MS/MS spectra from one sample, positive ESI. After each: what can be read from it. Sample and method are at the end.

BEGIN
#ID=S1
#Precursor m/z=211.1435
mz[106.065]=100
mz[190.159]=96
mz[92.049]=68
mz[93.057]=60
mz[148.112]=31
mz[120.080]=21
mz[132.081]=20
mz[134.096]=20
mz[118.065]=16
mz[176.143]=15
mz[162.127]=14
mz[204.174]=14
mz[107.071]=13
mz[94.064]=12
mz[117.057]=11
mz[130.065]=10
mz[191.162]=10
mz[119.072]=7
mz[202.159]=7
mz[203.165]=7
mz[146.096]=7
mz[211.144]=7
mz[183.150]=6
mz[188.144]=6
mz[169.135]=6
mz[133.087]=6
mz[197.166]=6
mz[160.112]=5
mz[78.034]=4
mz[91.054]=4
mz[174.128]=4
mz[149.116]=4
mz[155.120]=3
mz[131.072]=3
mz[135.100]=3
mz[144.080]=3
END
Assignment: C11H19N2O2+; most likely C11H18N2O2 as [M+H]+. No structure assigned. Observed at 6.8 min.
Peak assignments: 211.144 = C11H19N2O2+ precursor; 183.150 = C10H19N2O+ loss of CO; 130.065 = C9H8N+ loss of C2H11NO2; 118.065 = C8H8N+ loss of C3H11NO2; 106.065 = C7H8N+; 94.064 = C6H8N+; 92.049 = C6H6N+; 78.034 = C5H4N+

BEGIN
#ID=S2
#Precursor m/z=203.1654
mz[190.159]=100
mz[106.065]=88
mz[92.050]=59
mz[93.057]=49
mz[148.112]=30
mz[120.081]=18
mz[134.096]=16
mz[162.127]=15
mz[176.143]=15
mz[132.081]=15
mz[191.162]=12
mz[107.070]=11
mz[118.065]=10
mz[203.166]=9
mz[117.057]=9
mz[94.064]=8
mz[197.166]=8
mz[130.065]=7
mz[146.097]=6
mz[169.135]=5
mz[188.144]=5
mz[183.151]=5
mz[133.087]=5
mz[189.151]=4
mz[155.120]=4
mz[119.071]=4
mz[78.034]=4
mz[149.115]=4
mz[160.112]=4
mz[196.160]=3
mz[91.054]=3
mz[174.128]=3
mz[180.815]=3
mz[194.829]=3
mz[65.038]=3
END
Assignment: Not annotated. Observed at 6.9 min.

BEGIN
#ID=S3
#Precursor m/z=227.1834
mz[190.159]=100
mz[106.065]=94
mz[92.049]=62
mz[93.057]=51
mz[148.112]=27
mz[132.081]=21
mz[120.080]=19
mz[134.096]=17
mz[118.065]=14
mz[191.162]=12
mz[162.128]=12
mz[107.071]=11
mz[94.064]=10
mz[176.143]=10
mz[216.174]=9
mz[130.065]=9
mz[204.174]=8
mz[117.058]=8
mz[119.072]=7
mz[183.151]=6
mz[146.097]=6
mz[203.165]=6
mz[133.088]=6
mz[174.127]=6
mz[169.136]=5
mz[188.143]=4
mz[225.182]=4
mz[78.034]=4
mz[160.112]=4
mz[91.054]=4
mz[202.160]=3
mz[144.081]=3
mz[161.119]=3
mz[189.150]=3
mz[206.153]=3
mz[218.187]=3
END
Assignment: Unassigned. Observed at 6.7 min.

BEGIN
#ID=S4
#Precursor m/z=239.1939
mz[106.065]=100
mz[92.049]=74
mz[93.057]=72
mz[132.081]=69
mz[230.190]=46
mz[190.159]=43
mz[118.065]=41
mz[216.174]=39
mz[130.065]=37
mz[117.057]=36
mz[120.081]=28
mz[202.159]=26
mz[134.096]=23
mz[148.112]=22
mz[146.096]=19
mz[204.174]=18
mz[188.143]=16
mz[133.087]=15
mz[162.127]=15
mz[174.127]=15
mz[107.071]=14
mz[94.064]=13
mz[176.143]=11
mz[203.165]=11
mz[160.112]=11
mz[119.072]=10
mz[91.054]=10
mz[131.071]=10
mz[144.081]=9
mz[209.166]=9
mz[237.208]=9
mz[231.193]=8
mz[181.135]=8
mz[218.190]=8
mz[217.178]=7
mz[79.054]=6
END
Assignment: Unassigned. Observed at 7.0 min.

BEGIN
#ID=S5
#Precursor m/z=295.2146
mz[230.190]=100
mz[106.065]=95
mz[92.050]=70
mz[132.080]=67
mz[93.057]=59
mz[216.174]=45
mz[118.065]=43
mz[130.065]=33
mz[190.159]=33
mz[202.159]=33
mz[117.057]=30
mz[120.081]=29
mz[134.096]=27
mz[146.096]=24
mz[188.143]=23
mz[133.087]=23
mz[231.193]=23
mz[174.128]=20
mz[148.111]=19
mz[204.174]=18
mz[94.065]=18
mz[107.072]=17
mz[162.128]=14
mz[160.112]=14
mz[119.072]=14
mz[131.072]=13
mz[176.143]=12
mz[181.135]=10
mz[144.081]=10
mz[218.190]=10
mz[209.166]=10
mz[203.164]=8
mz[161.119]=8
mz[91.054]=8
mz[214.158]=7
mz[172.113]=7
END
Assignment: Low-mass fragments fit 172.113 C12H14N+, 130.065 C9H8N+, 118.065 C8H8N+, 106.065 C7H8N+, 92.050 C6H6N+, 91.054 C7H7+. Possible markers: 130.065 (indole methylene). Formula candidates: C20H27N2+ (92% of fragment height). Observed at 6.9 min.

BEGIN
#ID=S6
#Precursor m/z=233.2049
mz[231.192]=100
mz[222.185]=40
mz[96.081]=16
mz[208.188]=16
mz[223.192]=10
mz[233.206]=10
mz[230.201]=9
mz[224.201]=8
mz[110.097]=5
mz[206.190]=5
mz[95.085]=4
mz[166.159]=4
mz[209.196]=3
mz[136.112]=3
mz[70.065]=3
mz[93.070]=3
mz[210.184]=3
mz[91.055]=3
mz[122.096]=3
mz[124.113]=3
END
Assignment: Unassigned. Observed at 5.8 min.

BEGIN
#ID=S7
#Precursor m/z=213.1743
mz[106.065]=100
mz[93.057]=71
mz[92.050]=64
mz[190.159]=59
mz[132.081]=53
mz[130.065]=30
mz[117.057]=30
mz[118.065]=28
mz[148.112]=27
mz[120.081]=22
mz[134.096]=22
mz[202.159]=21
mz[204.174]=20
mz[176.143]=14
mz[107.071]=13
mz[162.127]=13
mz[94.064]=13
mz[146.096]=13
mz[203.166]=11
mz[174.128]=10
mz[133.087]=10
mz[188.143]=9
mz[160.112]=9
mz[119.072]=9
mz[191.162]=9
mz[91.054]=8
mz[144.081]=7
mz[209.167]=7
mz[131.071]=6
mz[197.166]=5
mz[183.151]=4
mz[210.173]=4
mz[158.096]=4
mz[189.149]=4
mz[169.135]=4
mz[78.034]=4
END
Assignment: Unassigned. Observed at 7.0 min.

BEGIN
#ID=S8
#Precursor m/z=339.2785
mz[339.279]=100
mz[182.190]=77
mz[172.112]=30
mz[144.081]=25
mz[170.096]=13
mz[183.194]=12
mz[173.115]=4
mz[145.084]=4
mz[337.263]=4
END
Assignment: C23H35N2+; most likely C23H34N2 as [M+H]+. No structure assigned. Observed at 6.1 min.
Peak assignments: 339.279 = C23H35N2+ precursor; 182.190 = C12H24N+; 172.112 = C12H14N+; 170.096 = C12H12N+

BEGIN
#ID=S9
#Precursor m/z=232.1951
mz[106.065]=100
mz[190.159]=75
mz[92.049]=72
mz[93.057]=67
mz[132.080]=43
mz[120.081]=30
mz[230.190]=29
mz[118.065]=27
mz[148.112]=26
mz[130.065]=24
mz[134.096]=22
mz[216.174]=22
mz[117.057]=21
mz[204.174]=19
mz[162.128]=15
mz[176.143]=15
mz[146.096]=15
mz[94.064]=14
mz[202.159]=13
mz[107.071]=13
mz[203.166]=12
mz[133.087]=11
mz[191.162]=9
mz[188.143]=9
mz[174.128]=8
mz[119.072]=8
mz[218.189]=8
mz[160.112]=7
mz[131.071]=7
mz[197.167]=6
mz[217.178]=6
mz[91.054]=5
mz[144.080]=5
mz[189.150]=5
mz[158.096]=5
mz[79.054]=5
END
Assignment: No annotation. Observed at 6.9 min.

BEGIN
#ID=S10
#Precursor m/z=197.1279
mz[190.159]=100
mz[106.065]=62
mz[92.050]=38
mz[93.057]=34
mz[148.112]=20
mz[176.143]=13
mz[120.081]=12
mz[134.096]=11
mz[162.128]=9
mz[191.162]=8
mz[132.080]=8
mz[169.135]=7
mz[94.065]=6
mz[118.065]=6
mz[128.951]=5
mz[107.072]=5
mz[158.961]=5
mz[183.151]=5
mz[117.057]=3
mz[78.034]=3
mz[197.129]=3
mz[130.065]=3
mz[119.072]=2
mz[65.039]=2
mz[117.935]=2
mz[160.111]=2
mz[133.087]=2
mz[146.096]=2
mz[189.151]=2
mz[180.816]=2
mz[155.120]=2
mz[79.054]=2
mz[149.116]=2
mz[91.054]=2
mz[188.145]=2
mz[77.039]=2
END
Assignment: Ion formula probably C10H17N2O2+. Observed at 6.6 min.
Peak assignments: 197.129 = C10H17N2O2+ precursor; 118.065 = C8H8N+ loss of C2H9NO2; 106.065 = C7H8N+ loss of C3H9NO2; 94.065 = C6H8N+; 92.050 = C6H6N+

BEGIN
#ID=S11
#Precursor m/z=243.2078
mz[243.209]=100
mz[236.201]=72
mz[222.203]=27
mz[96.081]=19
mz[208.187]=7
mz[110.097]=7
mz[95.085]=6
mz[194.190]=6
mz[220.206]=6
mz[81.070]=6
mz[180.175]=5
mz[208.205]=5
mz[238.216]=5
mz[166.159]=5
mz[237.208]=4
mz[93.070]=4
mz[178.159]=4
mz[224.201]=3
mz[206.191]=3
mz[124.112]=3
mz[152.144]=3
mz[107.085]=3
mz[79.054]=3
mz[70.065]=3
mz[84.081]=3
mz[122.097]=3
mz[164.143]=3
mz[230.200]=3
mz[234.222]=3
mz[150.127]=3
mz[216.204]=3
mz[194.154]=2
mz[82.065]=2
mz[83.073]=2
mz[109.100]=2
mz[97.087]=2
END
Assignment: Low-mass fragments fit 166.159 C11H20N+, 110.097 C7H12N+, 96.081 C6H10N+, 95.085 C7H11+, 93.070 C7H9+, 81.070 C6H9+. Observed at 6.0 min.

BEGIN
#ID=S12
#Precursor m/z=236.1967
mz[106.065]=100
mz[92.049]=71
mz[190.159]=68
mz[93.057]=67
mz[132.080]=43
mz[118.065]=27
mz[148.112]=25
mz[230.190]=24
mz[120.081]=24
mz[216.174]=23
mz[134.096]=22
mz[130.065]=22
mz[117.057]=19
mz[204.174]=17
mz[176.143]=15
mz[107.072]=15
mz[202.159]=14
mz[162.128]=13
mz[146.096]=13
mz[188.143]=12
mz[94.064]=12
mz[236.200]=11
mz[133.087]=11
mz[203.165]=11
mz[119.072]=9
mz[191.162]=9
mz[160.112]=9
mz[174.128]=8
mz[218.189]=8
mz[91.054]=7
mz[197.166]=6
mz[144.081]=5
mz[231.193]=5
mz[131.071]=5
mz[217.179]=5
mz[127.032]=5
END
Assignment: No annotation. Observed at 6.9 min.

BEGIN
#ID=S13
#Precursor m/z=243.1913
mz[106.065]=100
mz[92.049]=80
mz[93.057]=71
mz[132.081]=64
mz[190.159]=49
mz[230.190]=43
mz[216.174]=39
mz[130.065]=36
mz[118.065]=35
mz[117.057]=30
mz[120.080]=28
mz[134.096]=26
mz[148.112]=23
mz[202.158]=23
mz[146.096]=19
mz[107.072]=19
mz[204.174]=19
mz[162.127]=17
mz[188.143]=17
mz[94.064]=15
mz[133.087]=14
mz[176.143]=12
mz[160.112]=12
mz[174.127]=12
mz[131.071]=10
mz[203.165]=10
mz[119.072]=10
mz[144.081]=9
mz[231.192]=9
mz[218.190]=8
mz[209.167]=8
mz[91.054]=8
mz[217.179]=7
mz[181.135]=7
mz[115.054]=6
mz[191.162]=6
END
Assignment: No confident match or formula. Observed at 6.9 min.

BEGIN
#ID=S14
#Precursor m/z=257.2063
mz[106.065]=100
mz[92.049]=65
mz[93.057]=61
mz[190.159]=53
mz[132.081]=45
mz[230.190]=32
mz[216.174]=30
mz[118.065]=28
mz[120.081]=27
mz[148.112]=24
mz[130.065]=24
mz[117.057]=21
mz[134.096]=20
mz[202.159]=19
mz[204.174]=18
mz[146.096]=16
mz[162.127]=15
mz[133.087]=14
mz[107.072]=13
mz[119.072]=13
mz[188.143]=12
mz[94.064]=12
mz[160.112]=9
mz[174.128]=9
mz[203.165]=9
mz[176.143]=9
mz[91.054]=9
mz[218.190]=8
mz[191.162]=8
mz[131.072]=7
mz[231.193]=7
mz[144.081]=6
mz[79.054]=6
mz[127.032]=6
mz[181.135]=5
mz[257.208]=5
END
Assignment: No annotation. Observed at 6.9 min.

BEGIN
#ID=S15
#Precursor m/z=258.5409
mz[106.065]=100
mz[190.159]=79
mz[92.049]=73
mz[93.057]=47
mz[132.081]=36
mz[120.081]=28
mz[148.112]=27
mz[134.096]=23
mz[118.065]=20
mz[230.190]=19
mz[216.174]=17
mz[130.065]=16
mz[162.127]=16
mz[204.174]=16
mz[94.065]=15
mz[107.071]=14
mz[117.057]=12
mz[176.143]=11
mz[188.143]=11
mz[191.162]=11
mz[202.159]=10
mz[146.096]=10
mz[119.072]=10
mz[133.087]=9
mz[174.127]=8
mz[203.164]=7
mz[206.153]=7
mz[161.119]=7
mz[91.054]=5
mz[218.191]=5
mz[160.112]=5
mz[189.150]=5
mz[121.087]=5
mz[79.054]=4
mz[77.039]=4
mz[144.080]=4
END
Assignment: No confident match or formula. Observed at 6.8 min.

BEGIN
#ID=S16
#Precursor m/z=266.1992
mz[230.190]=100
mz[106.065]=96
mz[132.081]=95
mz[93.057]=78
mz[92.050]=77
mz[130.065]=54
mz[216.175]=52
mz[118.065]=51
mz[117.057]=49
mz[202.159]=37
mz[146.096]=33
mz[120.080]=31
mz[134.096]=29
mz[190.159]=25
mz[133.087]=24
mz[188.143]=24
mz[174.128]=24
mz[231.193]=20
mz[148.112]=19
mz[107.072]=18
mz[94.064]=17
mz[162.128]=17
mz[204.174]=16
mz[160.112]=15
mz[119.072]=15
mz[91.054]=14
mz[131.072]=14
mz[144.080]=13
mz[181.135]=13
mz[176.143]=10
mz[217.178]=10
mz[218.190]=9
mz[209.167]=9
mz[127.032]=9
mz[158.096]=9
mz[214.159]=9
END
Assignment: Unknown. Observed at 7.0 min.

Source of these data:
Source: Xestospongia (sponge)
Extract: dichloromethane-methanol (1:1)
Setting: Solomon Islands
Method: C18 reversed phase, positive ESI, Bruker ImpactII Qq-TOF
Material: frozen sponge tissue
Title: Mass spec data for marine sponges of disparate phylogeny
Tags: Marine sponge, Natural products
MassIVE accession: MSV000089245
